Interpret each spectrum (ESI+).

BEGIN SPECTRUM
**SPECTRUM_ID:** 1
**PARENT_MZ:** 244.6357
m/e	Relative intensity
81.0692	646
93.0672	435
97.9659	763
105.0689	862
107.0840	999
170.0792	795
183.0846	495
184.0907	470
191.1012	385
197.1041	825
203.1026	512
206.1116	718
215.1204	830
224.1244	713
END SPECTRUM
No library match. No formula scored well. Elutes at 4.9 min.

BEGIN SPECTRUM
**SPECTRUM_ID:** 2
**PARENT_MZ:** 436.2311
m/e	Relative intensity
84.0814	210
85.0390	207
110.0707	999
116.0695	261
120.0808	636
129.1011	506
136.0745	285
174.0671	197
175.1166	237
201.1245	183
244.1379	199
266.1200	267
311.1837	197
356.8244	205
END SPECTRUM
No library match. No formula scored well. Fragments with one fitting formula: 120.0808 C8H10N+, 110.0707 C5H8N3+, 85.0390 C3H5N2O+, 84.0814 C5H10N+. Commonly read as 120.0808 (phenylalanine immonium), 110.0707 (histidine immonium), 84.0814 (lysine or pipecolate immonium), though other structures fit. Elutes at 2.2 min.

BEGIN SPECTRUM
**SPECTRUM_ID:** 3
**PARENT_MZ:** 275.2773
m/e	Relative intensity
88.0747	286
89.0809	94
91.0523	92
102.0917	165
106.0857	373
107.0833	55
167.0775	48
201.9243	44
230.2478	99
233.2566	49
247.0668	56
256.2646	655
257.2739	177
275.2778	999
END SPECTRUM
Ion C16H36NO2+, likely [M+H]+ of C16H35NO2; structure open. The selected precursor is its M+1 isotope peak. Estimated probability 0.74. Elutes at 4.4 min.

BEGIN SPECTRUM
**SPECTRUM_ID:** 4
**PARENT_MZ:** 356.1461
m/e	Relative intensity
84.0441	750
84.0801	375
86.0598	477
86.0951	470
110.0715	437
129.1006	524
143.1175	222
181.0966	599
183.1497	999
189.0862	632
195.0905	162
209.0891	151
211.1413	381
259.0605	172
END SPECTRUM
Ion formula probably C15H22N3O7+. A better scan would help confirm this. Estimated probability 0.77. Elutes at 1.3 min.
Candidates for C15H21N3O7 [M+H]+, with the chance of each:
NC(CCC(=O)O)C(=O)N1CCCC1(C(=O)O)C(=O)C1CCC(=O)N1, p=0.10
other, p=0.90

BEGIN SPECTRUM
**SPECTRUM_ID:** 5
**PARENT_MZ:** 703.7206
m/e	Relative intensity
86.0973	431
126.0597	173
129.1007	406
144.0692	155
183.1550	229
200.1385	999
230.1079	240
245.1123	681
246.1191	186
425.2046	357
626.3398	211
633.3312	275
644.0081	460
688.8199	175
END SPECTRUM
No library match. No formula scored well. Fragments with one fitting formula: 86.0973 C5H12N+. Commonly read as 86.0973 (leucine or isoleucine immonium), though other structures fit. Elutes at 3.5 min.

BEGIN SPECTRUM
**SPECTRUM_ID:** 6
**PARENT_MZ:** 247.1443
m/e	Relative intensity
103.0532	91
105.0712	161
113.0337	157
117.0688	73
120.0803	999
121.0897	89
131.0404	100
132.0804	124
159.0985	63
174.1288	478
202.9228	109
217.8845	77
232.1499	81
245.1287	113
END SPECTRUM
Ion formula probably C14H19N2O2+. Estimated probability 0.80. Elutes at 3.0 min.

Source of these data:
Mass spectrometer: maXis
Method: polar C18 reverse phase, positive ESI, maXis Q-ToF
Time: 72 h anaerobic incubation
Medium: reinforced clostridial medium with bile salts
Strain: Clostridium sp. KLE 1755
Run type: medium control
Extract: methanol
Data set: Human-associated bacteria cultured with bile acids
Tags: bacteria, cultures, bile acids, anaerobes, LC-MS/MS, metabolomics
